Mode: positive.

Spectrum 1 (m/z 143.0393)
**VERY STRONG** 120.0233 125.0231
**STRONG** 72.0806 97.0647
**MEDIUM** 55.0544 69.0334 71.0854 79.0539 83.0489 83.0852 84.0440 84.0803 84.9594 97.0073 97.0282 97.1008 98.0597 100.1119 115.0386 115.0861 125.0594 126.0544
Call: Fragments with one fitting formula: 98.0597 C5H8NO+, 97.0647 C6H9O+, 84.0440 C4H6NO+, 83.0489 C5H7O+, 79.0539 C6H7+, 69.0334 C4H5O+. No confident formula. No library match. tR 2.6 min.

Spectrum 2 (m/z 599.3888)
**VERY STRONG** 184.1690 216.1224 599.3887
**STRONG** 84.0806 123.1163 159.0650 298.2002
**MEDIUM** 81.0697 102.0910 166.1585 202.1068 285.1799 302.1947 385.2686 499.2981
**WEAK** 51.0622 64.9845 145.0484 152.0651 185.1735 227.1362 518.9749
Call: Tentative composition C31H55N2O9+. Confidence 0.67. tR 2.8 min.
Peaks:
599.3887 precursor
385.2686 C20H37N2O5+
302.1947 C15H28NO5+
298.2002 C16H28NO4+
285.1799 C14H25N2O4+
216.1224 C10H18NO4+
202.1068 C9H16NO4+
184.1690 C11H22NO+
166.1585 C11H20N+
159.0650 C7H11O4+
123.1163 C9H15+
102.0910 C5H12NO+
84.0806 C5H10N+
81.0697 C6H9+

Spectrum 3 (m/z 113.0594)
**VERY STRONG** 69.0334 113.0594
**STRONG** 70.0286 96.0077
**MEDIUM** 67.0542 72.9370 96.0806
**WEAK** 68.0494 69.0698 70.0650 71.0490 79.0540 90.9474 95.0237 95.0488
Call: Composition C6H9O2+; not identified further. tR 2.7 min.

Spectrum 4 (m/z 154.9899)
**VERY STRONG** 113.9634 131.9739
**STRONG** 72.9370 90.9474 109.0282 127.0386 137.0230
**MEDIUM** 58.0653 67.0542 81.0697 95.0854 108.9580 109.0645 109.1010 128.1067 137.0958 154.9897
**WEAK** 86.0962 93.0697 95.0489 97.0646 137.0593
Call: Likely iron adduct ion: FeC4H7N2O+. Confidence 0.93. tR 2.6 min.

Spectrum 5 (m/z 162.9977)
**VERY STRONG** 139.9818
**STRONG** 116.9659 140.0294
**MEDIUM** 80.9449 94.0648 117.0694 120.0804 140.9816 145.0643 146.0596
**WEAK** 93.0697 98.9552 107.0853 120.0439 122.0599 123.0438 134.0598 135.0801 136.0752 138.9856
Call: Likely inorganic or metal-containing ion. This scan alone may not settle the call. Confidence 0.78. tR 2.6 min.

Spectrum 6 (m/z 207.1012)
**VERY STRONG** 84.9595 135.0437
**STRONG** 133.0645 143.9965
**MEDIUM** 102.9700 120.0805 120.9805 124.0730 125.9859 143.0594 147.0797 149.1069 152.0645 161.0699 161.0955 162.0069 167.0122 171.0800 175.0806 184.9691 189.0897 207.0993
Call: Composition C12H15O3+; not identified further. This scan alone may not settle the call. Some main peaks are unassigned, so the spectrum may be mixed. tR 2.6 min.

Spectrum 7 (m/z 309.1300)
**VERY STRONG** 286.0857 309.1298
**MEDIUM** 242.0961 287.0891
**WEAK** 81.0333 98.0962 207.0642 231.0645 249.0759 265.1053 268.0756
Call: Tentative composition C14H22NaO6+. Another ion of the same compound would help confirm this. tR 2.6 min.

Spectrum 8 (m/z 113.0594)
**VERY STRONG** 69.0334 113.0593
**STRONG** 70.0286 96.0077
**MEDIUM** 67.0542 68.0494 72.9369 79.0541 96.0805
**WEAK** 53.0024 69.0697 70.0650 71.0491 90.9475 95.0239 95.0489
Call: Composition C6H9O2+; not identified further. tR 2.5 min.

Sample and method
Organism: Alternaria
Acquired on: Q Exactive
Preparation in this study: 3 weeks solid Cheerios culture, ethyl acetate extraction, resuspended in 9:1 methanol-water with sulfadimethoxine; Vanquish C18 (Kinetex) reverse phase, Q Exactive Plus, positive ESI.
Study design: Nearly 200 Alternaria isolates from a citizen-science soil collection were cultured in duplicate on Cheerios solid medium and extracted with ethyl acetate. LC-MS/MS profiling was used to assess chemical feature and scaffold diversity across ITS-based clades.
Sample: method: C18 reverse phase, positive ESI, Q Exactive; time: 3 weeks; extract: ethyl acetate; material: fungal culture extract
Dataset: Chemical and Genetic Fungal Diversity
